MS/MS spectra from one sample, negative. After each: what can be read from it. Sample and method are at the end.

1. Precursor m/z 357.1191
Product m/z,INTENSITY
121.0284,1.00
Best ion formula, uncertain: C16H21O9-. CE 27.5.

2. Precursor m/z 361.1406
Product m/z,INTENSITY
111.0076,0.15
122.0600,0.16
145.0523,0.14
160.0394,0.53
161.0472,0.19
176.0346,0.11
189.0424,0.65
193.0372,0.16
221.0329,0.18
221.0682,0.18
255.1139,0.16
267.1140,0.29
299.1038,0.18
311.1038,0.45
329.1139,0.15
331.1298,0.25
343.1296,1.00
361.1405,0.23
Mass differences fit H2O to 343.1296, CH2O to 331.1298. Small ions: 145.0523 C7H5N4-. CE 27.5.

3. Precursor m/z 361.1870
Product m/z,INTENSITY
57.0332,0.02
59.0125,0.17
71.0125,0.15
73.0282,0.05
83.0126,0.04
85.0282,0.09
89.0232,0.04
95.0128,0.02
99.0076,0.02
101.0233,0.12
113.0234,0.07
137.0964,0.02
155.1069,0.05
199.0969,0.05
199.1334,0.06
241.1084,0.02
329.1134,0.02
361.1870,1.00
Candidate ion formulas, none certain: C18H25N4O4- (94% of fragment height). CE 27.5.

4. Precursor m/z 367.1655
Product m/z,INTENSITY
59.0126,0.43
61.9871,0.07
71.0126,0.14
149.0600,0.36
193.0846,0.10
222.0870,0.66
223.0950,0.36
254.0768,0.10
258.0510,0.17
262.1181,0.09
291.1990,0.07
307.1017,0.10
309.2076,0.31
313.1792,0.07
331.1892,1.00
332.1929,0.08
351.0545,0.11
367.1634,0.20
Mass differences fit HCl to 331.1892. CE 27.5.

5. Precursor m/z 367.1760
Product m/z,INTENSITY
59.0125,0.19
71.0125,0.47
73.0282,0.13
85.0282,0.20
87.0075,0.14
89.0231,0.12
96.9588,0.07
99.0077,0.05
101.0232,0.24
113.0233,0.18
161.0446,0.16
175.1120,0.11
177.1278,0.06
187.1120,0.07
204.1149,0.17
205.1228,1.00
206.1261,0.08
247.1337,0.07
Ion C19H27O7-, likely [M-H]- of C19H28O7; structure open. CE 27.5.

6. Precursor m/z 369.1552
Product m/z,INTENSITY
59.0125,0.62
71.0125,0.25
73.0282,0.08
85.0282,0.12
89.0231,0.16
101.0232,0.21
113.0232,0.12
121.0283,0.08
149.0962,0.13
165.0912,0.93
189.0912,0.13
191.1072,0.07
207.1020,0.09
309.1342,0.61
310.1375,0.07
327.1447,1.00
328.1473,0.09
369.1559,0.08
Composition C18H25O8-; not identified further. CE 27.5.

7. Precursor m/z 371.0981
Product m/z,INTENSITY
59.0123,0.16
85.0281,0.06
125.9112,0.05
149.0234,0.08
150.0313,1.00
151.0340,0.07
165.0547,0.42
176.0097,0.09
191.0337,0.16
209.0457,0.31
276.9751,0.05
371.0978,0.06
Ion C16H19O10-, likely [M-H]- of C16H20O10; structure open. CE 27.5.

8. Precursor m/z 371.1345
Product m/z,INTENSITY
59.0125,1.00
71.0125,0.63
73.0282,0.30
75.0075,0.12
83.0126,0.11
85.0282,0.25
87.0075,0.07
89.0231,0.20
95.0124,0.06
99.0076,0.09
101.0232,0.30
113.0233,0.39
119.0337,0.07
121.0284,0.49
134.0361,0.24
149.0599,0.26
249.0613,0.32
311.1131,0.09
Best ion formula, uncertain: C17H23O9-. This spectrum alone may not be enough to confirm it. CE 27.5.

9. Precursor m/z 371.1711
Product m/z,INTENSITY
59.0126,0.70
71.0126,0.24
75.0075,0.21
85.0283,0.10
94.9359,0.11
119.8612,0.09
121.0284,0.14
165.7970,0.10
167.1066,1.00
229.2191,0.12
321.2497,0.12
Best ion formula, uncertain: C18H27O8-. CE 27.5.

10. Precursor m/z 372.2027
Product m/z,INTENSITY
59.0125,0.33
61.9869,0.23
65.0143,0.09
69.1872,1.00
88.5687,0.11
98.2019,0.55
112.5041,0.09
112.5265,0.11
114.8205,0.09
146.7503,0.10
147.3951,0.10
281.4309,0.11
Best ion formula, uncertain: C18H30NO7-. Some main peaks are unassigned, so the spectrum may be mixed. CE 27.5.

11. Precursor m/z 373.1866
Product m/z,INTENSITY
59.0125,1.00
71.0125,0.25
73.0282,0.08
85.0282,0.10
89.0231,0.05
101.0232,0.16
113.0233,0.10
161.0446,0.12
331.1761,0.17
Best ion formula, uncertain: C18H29O8-. This spectrum alone may not be enough to confirm it. CE 27.5.

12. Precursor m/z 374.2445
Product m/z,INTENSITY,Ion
59.0126,0.02,
69.9469,0.01,
101.0595,0.01,
124.0761,0.01,C7H10NO-
232.1087,0.10,C12H14N3O2-
233.1117,0.01,
289.1794,0.02,C16H23N3O2-•
290.1878,0.03,C16H24N3O2- (loss of C5H8O)
316.1667,0.02,C17H22N3O3- (loss of C4H10)
318.1814,0.01,
358.2141,0.01,C20H28N3O3- (loss of CH4)
374.2447,1.00,precursor
Tentatively CC(C)(C)C(=O)Nc1cc(NC(=O)C(C)(C)C)cc(NC(=O)C(C)(C)C)c1 (C21H33N3O3, [M-H]-). CE 27.5.
Ranked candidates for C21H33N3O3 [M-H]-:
  CC(C)(C)C(=O)Nc1cc(NC(=O)C(C)(C)C)cc(NC(=O)C(C)(C)C)c1: 0.64
  CC(C)(C)C(=O)Nc1ccc(NC(=O)C(C)(C)C)c(NC(=O)C(C)(C)C)c1: 0.03
  not listed: 0.33

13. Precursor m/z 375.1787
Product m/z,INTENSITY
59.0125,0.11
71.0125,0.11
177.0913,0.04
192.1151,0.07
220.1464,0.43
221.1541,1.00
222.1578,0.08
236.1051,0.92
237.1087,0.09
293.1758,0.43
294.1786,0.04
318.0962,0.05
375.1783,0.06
Unknown. CE 27.5.

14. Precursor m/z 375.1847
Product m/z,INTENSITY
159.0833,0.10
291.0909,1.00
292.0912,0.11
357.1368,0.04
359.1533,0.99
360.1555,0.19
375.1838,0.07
Candidate ion formulas, none certain: C18H31O6S- (45% of fragment height). CE 27.5.

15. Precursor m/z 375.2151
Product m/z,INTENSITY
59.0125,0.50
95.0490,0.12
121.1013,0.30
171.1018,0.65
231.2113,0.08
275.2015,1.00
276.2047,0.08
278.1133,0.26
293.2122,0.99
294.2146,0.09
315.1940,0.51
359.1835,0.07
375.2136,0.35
Mass differences fit C2H4O2 to 315.1940. CE 27.5.

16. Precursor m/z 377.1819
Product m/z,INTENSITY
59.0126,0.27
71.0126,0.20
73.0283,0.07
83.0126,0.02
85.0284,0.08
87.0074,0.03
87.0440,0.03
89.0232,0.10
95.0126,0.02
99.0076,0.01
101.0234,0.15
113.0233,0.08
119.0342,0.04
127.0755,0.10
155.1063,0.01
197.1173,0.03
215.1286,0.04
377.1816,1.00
Candidate ion formulas, none certain: C18H25N4O5- (98% of fragment height). Mass differences fit C6H10O5 to 215.1286. CE 27.5.

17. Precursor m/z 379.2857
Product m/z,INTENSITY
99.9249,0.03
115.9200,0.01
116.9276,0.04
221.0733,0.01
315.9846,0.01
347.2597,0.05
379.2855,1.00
Best ion formula, uncertain: C23H39O4-. CE 27.5.

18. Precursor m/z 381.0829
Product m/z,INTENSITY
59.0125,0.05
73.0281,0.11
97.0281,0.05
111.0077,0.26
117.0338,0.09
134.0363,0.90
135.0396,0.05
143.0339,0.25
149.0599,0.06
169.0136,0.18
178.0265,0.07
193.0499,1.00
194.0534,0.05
Unknown. CE 27.5.

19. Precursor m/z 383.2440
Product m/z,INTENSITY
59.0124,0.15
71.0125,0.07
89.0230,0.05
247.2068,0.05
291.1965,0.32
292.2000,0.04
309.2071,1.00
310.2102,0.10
Candidate ion formulas, none certain: C21H35O6- (37% of fragment height). CE 27.5.

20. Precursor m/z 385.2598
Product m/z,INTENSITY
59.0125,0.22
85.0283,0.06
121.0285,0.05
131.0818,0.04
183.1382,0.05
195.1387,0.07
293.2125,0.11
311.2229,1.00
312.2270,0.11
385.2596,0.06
Candidate ion formulas, none certain: C21H37O6- (35% of fragment height). CE 27.5.

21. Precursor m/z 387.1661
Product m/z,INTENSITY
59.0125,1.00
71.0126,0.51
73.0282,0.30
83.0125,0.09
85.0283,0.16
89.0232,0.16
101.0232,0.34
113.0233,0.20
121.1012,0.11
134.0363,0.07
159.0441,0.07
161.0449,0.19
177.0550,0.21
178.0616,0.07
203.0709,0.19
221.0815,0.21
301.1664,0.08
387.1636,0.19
Best ion formula, uncertain: C18H27O9-. This spectrum alone may not be enough to confirm it. CE 27.5.

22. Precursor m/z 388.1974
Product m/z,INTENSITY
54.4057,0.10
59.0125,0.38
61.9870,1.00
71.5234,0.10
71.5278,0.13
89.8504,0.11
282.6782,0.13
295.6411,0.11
Best ion formula, uncertain: C18H30NO8-. CE 27.5.

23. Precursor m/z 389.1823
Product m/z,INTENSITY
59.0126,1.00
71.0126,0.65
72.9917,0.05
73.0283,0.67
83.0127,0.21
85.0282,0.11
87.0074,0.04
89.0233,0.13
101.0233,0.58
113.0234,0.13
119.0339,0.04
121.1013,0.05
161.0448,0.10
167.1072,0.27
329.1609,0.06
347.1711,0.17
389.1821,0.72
Candidate ion formulas, none certain: C19H25N4O5- (84% of fragment height). CE 27.5.

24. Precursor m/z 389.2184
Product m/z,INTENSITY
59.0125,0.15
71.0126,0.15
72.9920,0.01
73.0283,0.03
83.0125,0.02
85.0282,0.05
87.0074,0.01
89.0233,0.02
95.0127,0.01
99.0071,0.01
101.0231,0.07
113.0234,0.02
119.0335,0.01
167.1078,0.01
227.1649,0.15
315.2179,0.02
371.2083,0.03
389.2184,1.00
Candidate ion formulas, none certain: C20H29N4O4- (90% of fragment height). Mass differences fit H2O to 371.2083, C2H2O3 to 315.2179. CE 27.5.

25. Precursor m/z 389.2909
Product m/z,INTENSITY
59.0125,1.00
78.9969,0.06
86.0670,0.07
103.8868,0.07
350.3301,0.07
Best ion formula, uncertain: C21H41O6-. CE 27.5.

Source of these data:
Source given for the study: Opuntia dillenii
Instrument: Q Exactive
Study: Reference metabolome of Opuntia dillenii, several tissues, redundant spectra removed
